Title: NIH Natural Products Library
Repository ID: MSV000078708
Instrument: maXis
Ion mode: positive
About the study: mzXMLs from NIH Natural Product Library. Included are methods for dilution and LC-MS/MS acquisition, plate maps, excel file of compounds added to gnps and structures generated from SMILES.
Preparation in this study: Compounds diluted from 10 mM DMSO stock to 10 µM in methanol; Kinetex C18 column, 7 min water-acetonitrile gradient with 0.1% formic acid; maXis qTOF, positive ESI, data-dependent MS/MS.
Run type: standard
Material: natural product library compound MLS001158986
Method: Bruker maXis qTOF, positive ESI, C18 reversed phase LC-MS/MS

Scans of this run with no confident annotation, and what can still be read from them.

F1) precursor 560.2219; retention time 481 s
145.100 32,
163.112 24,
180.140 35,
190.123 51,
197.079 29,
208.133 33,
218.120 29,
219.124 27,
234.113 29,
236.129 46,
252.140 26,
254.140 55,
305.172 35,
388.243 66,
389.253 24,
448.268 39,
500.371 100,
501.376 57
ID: Not annotated.

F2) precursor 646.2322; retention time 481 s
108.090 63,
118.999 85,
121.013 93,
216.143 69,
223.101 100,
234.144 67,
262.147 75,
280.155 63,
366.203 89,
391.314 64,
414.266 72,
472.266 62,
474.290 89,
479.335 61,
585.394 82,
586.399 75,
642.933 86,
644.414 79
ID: Best ion formula, uncertain: C28H40NO16+.

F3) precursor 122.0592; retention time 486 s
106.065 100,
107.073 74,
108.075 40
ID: Best ion formula, uncertain: C7H8NO+. A better scan would help confirm this.

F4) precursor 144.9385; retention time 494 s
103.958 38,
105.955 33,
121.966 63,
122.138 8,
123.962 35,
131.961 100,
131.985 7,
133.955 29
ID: Reads as inorganic or metal-containing ion.

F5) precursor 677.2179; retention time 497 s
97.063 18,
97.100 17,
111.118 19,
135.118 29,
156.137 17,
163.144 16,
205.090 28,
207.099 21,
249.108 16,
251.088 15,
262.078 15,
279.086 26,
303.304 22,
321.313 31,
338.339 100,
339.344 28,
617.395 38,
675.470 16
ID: Small ions: 111.118 C8H15+, 97.100 C7H13+.

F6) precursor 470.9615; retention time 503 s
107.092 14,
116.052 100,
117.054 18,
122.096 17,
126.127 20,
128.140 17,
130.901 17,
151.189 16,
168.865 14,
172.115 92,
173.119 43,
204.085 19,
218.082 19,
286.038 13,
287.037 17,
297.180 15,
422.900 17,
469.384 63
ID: Small ions: 126.127 C8H16N+.

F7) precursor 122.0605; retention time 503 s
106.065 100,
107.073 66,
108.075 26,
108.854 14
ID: Best ion formula, uncertain: C7H8NO+. A better scan would help confirm this.

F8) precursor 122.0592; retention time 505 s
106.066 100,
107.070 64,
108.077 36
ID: Best ion formula, uncertain: C7H8NO+. A better scan would help confirm this.

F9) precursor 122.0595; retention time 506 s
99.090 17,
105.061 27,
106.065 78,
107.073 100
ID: Best ion formula, uncertain: C7H8NO+.

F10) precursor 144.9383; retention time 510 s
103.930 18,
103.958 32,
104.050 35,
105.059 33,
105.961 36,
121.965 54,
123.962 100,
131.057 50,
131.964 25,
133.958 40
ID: Reads as inorganic or metal-containing ion.

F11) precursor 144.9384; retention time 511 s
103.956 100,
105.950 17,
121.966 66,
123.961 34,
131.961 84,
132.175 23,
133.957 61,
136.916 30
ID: Reads as inorganic or metal-containing ion. A better scan would help confirm this.

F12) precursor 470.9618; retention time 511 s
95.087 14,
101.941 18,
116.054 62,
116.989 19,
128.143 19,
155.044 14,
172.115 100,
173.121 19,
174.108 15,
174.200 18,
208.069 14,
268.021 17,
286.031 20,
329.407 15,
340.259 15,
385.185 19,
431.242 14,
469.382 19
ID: Small ions: 128.143 C8H18N+, 95.087 C7H11+.

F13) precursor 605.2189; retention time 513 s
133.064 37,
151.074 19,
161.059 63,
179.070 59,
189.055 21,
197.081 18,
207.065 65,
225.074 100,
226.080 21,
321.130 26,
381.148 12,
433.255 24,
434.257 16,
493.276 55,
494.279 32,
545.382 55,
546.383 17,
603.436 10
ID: Candidate ion formulas, none certain: C34H39O6P2+, score 0.17.

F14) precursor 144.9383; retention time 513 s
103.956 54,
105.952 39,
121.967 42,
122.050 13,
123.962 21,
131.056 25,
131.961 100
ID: Reads as inorganic or metal-containing ion.

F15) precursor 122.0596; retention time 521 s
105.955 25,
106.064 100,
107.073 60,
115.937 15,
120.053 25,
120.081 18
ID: Best ion formula, uncertain: C7H8NO+. Much of the strong signal is not assigned to this ion.

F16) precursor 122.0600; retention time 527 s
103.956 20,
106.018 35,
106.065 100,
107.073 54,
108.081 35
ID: Best ion formula, uncertain: C7H8NO+. A better scan would help confirm this.

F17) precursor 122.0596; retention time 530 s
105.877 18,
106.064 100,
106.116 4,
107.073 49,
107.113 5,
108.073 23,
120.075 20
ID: Best ion formula, uncertain: C7H8NO+. A better scan would help confirm this.

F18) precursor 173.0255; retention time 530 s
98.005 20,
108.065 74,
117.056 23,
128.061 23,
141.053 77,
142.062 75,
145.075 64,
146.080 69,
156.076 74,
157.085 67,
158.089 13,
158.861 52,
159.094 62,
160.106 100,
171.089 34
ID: Unassigned.

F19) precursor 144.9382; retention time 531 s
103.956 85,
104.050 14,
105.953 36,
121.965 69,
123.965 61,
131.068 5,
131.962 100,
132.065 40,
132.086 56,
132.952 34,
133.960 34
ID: Reads as inorganic or metal-containing ion.

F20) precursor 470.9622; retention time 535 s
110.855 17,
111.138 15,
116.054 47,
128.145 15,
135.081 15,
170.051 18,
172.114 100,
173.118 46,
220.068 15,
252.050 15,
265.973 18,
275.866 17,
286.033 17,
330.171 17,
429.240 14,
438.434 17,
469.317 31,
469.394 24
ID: Small ions: 128.145 C8H18N+.

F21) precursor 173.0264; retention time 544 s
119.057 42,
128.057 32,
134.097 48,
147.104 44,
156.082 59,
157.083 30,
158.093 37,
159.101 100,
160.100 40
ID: Best ion formula, uncertain: C7H9O3S+. Much of the strong signal is not assigned to this ion.

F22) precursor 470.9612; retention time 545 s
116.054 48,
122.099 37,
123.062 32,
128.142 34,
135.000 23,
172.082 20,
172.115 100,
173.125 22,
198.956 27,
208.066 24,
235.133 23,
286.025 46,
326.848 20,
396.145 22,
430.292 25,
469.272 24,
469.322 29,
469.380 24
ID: Small ions: 128.142 C8H18N+, 122.099 C8H12N+.

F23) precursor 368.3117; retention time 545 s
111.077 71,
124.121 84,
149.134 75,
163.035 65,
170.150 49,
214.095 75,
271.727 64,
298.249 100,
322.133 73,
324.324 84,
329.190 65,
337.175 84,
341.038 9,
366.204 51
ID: Neutral losses: CO2 to 324.324. Small ions: 149.134 C11H17+.

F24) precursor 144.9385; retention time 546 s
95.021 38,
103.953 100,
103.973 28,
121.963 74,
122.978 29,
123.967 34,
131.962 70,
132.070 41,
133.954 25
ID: Reads as inorganic or metal-containing ion. A better scan would help confirm this.

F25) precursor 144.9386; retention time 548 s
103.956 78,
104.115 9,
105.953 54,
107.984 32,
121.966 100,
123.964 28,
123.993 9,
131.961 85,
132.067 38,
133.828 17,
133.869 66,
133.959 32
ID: Reads as inorganic or metal-containing ion.

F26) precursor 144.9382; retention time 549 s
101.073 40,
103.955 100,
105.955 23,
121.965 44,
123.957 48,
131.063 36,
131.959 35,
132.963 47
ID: Reads as inorganic or metal-containing ion. A better scan would help confirm this.
